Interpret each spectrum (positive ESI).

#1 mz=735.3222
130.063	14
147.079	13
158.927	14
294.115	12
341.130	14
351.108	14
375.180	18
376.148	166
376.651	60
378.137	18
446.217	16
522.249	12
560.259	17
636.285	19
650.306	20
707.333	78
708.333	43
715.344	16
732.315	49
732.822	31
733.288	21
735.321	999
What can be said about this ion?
Tentatively Citrusin II, CC1NC(=O)C2CCCN2C(=O)CNC(=O)CNC(=O)C(Cc2c[nH]c3ccccc23)NC(=O)C(Cc2ccccc2)NC(=O)C2CCCN2C1=O or a related isomer (C37H44N8O7, [M+Na]+). This scan alone may not settle the call. tR 237 s.
Fragment ions: m/z 735.321 C37H44N8NaO7+ (precursor); m/z 707.333 C36H44N8NaO6+ loss of CO; m/z 130.063 C7H9NNa+

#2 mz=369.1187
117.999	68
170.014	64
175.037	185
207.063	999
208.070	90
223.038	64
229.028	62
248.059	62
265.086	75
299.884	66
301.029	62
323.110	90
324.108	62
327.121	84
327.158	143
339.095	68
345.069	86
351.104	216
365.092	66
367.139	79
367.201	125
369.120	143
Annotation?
Ion formula probably C17H21O9+. tR 198 s.
Fragment ions: m/z 369.120 C17H21O9+ (precursor); m/z 351.104 C17H19O8+ loss of H2O; m/z 323.110 C16H19O7+ loss of CH2O2; m/z 207.063 C11H11O4+; m/z 175.037 C10H7O3+

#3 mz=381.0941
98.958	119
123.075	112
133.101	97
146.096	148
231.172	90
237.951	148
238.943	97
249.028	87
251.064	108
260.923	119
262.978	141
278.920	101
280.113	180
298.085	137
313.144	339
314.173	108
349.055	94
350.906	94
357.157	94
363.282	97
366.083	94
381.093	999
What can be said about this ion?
Ion formula probably C19H18NaO7+. This scan alone may not settle the call. Some main peaks are unassigned, so the spectrum may be mixed. tR 243 s.

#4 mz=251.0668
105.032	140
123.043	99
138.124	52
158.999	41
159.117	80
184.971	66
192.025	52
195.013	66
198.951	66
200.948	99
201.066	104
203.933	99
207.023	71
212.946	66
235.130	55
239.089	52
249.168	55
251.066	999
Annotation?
Ion formula probably C14H12NaO3+. This ion alone may not settle the call. tR 208 s.

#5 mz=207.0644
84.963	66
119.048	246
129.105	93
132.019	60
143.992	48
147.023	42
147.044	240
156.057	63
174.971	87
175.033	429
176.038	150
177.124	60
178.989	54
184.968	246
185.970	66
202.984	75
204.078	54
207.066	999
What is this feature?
The ion is C11H11O4+. May be an in-source fragment. tR 199 s.

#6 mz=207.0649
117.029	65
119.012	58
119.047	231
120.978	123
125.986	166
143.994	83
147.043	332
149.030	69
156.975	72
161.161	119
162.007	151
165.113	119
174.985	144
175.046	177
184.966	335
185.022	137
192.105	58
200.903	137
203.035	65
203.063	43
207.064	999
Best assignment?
The ion is C11H11O4+. This scan alone may not settle the call. Some main peaks are unassigned, so the spectrum may be mixed. tR 192 s.

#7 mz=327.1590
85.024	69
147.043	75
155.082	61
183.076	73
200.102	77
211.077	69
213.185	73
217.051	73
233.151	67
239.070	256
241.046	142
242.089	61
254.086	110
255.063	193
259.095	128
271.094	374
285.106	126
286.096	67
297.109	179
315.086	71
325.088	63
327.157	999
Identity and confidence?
The ion is C20H23O4+. tR 219 s.

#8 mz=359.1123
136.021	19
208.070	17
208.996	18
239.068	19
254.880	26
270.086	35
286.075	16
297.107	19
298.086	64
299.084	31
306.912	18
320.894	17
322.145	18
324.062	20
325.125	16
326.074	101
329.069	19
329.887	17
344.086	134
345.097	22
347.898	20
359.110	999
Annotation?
C19H19O7+; most likely C19H18O7 as [M+H]+. No structure assigned. tR 244 s.

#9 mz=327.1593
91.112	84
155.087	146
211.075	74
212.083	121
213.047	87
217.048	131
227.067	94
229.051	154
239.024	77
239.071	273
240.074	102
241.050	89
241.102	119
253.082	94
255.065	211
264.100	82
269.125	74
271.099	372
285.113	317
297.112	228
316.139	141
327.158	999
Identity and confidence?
C20H23O4+; most likely C20H22O4 as [M+H]+. No structure assigned. tR 220 s.

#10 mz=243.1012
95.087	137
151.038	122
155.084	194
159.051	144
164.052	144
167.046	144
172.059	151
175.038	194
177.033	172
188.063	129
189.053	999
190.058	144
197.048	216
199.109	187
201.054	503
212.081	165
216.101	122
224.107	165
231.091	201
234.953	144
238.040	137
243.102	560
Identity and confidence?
Ion formula probably C15H15O3+. tR 193 s.
Possible structures (probability): 12% Auraptenol, C=C(C)C(O)Cc1c(OC)ccc2ccc(=O)oc12 as [M+H-H2O]+; 5% 2,2,4-trimethylpyrano[3,2-c]chromen-5-one, CC1=CC(C)(C)Oc2c1c(=O)oc1ccccc21 as [M+H]+; 4% Cc1cccc2oc3c(c(=O)c12)CC(O)C(C)(C)O3 as [M+H-H2O]+; 79% not listed
Fragment ions: m/z 243.102 C15H15O3+ (precursor); m/z 201.054 C12H9O3+ loss of C3H6; m/z 189.053 C11H9O3+ loss of C4H6; m/z 175.038 C10H7O3+ loss of C5H8; m/z 155.084 C12H11+ loss of C3H4O3; m/z 151.038 C8H7O3+ loss of C7H8

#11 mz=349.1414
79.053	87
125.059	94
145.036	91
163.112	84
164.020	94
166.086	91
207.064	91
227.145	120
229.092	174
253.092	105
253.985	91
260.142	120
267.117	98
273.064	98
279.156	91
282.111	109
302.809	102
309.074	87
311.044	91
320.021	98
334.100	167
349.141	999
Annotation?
Ion formula probably C20H22NaO4+. This ion alone may not settle the call. tR 196 s.

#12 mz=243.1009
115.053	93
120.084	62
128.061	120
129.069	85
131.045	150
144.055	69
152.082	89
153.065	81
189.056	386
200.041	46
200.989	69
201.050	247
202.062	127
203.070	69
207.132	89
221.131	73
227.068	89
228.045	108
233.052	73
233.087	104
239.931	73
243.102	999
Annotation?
The ion is C15H15O3+. tR 227 s.

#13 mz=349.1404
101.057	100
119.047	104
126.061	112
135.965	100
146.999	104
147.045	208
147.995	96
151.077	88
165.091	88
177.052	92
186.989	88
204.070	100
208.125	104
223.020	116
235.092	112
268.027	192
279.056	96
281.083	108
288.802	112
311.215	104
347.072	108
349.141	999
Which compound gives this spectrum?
Ion formula probably C20H22NaO4+. This ion alone may not settle the call. tR 194 s.

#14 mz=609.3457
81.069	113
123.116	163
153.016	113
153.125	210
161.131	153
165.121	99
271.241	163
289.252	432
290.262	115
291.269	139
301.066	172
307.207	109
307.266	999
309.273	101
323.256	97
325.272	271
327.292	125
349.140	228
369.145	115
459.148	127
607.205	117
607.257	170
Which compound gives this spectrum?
Unassigned. tR 208 s.

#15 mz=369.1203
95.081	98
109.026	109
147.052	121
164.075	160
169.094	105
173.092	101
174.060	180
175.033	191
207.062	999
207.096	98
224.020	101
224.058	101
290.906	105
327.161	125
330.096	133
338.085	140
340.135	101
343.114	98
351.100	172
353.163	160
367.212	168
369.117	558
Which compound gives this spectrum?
The ion is C17H21O9+. This scan alone may not settle the call. Some main peaks are unassigned, so the spectrum may be mixed. tR 199 s.

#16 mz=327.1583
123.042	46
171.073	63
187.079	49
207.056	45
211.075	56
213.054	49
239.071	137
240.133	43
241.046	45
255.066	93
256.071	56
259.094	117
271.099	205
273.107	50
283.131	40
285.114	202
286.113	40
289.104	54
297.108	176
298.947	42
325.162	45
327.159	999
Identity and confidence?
C20H23O4+; most likely C20H22O4 as [M+H]+. No structure assigned. tR 222 s.

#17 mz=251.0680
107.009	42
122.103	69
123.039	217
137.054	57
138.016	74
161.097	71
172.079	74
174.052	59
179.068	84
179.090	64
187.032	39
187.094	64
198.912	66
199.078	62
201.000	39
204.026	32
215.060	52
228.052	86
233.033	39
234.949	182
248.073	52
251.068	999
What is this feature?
Ion formula probably C14H12NaO3+. This ion alone may not settle the call. tR 212 s.

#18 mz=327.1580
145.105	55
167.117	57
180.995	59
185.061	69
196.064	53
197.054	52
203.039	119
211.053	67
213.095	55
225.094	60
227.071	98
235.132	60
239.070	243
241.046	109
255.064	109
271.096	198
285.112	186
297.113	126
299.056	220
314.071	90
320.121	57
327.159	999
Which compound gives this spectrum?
Ion formula probably C20H23O4+. tR 225 s.

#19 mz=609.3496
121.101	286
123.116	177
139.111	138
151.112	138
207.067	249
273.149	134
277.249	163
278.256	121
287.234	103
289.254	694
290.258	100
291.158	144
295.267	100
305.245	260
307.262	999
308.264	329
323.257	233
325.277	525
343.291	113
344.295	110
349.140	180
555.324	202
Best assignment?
Fragments with one fitting formula: 123.116 C9H15+, 121.101 C9H13+. tR 214 s.

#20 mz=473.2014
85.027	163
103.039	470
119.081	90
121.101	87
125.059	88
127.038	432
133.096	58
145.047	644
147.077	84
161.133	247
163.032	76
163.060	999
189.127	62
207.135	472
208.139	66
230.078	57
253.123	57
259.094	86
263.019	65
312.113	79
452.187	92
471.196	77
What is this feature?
Ion formula probably C22H33O11+. This scan alone may not settle the call. tR 216 s.
Fragment ions: m/z 259.094 C15H15O4+; m/z 253.123 C17H17O2+; m/z 189.127 C13H17O+; m/z 163.060 C6H11O5+; m/z 161.133 C12H17+; m/z 127.038 C6H7O3+; m/z 125.059 C7H9O2+; m/z 121.101 C9H13+; m/z 103.039 C4H7O3+; m/z 85.027 C4H5O2+

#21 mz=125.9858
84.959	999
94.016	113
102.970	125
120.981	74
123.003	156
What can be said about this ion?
Reads as calcium adduct ion (CaC3H4NO2+). This scan alone may not settle the call. tR 194 s.

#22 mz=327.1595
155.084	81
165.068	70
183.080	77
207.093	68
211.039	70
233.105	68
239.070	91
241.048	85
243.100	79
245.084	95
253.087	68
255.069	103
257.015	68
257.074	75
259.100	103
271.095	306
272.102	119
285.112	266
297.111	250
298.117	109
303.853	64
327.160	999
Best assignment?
C20H23O4+; most likely C20H22O4 as [M+H]+. No structure assigned. tR 221 s.
Possible structures for C20H22O4 [M+H]+ (probability): 32% Dentatin, C=CC(C)(C)c1c2c(c(OC)c3ccc(=O)oc13)C=CC(C)(C)O2; 9% Pulverochromenol, CC(C)=CCc1c2c(cc3c(=O)cc(CO)oc13)C=CC(C)(C)O2; 9% C=CC(C)(C)c1c(OC)c2c(c3ccc(=O)oc13)OC(C)(C)C=C2; 50% not listed
Fragment ions: m/z 327.160 C20H23O4+ (precursor); m/z 297.111 C18H17O4+ loss of C2H6; m/z 285.112 C17H17O4+ loss of C3H6; m/z 271.095 C16H15O4+ loss of C4H8; m/z 253.087 C16H13O3+ loss of C4H10O; m/z 243.100 C15H15O3+ loss of C5H8O; m/z 241.048 C14H9O4+ loss of C6H14; m/z 239.070 C15H11O3+ loss of C5H12O; m/z 211.039 C13H7O3+; m/z 183.080 C13H11O+

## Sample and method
Organism or sample type: Citrus sinensis
Instrument: maXis 4G
Preparation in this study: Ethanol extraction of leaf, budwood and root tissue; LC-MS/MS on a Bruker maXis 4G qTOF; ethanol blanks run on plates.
Health: Sick
Material: Leaf
Strain: Valencia scion
Extract: ethanol
Genotype: rootstock Swingle
Setting: orchard grove
Disease rating: 5
Title: UCR citrus survivor study orchard samples 2016 2017
Accession: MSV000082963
